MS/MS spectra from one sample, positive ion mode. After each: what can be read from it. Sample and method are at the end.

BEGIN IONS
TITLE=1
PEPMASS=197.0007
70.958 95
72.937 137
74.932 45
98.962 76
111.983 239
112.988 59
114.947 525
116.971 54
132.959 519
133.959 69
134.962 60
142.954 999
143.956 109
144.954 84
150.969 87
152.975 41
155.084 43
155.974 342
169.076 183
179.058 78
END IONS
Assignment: Likely inorganic or metal-containing ion. Estimated probability 0.80. RT = 15.9 min

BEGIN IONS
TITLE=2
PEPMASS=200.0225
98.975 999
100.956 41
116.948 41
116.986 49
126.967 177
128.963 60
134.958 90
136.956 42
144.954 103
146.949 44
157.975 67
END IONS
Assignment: Likely inorganic or metal-containing ion. Estimated probability 0.80. RT = 13.9 min

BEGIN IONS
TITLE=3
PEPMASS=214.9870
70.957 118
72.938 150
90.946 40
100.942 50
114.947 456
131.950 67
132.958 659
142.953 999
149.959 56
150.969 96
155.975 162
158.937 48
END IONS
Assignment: Likely inorganic or metal-containing ion. Estimated probability 0.80. RT = 15.6 min

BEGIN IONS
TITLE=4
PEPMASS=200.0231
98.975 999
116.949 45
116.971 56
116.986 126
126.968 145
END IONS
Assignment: Likely inorganic or metal-containing ion. Estimated probability 0.80. RT = 13.5 min

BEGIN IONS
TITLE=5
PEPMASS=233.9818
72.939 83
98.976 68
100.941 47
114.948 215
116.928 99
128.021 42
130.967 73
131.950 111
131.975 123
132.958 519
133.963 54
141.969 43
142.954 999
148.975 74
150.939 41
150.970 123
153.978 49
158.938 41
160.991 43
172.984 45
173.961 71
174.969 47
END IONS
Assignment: Likely inorganic or metal-containing ion. Estimated probability 0.80. RT = 14.6 min

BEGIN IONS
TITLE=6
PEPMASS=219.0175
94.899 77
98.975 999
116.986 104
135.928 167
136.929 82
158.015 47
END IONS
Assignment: Likely inorganic or metal-containing ion. Estimated probability 0.80. RT = 13.6 min

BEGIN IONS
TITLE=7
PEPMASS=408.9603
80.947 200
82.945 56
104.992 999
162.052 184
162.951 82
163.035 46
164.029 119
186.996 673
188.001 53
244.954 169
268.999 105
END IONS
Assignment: Probably not a sample metabolite as such: salt cluster ion, C8H12O8ClNa6+. Estimated probability 0.94. RT = 12.8 min

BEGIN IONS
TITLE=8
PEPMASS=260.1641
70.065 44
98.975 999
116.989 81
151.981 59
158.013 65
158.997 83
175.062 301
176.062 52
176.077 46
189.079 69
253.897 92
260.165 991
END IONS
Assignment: Ion formula probably C16H22NO2+. RT = 13.4 min

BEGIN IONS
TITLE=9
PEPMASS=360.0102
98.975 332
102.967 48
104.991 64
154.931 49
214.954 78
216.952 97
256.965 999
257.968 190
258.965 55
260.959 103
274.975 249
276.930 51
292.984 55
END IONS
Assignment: Likely inorganic or metal-containing ion. Estimated probability 0.80. RT = 13.7 min

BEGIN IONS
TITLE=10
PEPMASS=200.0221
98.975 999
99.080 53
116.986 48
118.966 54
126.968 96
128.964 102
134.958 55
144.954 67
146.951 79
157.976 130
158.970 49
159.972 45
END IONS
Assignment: Likely inorganic or metal-containing ion. Estimated probability 0.80. RT = 15.5 min

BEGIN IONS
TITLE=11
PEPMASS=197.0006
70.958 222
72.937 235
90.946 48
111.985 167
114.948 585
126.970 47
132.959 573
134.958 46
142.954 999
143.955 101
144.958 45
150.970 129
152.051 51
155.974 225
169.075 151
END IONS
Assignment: Likely inorganic or metal-containing ion. Estimated probability 0.80. RT = 15.5 min

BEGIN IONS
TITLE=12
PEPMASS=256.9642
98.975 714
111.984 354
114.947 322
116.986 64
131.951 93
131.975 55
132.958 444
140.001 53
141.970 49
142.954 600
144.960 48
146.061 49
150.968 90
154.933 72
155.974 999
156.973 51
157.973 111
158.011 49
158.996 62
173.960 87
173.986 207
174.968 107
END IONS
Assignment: Likely inorganic or metal-containing ion. Estimated probability 0.80. RT = 13.7 min

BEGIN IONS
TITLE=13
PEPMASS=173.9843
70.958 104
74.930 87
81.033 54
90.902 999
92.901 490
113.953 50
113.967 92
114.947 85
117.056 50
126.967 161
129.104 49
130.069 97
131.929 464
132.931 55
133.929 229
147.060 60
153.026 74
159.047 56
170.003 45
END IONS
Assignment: Likely inorganic or metal-containing ion. Estimated probability 0.80. RT = 13.7 min

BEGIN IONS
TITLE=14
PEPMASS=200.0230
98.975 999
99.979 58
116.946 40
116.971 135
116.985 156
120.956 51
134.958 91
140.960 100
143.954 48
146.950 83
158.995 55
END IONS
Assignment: Likely inorganic or metal-containing ion. Estimated probability 0.80. RT = 15.1 min

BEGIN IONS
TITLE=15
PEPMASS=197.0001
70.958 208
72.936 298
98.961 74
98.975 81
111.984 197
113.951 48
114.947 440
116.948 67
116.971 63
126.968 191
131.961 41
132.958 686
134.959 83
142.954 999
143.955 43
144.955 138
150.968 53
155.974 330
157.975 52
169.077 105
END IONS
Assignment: Likely inorganic or metal-containing ion. Estimated probability 0.80. RT = 13.7 min

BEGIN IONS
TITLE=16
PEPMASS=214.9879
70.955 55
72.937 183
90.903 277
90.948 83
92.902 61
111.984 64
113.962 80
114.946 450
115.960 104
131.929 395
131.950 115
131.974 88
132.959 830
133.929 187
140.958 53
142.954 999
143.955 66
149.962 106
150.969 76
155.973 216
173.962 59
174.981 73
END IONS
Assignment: Likely inorganic or metal-containing ion. Estimated probability 0.80. RT = 13.8 min

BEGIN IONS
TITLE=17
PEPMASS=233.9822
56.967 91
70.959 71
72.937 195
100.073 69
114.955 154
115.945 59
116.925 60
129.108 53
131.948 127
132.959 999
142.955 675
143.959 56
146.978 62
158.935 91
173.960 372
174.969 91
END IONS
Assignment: Likely inorganic or metal-containing ion. Estimated probability 0.80. RT = 15.9 min

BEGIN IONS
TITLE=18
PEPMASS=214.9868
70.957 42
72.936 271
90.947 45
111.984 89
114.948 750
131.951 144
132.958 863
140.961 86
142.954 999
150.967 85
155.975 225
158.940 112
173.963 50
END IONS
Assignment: Likely inorganic or metal-containing ion. Estimated probability 0.80. RT = 16.0 min

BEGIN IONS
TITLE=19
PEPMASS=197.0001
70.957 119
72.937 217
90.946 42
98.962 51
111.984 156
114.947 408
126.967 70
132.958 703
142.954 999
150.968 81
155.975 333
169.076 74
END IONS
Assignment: Likely inorganic or metal-containing ion. Estimated probability 0.80. RT = 14.1 min

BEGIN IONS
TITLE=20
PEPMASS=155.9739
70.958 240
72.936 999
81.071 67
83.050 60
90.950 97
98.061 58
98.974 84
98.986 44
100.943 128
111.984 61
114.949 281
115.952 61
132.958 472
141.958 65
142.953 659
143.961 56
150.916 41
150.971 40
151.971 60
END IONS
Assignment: Likely inorganic or metal-containing ion. Estimated probability 0.80. RT = 13.9 min

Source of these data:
Sample origin: Pseudomonas aeruginosa
Acquired on: impact
Study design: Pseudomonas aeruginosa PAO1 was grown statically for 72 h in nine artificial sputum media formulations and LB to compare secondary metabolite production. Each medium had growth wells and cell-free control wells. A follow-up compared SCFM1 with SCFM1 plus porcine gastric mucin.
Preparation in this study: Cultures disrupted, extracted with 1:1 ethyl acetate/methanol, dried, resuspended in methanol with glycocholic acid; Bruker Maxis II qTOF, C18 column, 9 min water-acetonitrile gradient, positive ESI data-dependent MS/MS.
Setting: static 24-well plate, 37 C
Strain: PAO1
Medium: ASMDM artificial sputum medium
Time: 72 h
Porcine gastric mucin % w/v: 1
Study: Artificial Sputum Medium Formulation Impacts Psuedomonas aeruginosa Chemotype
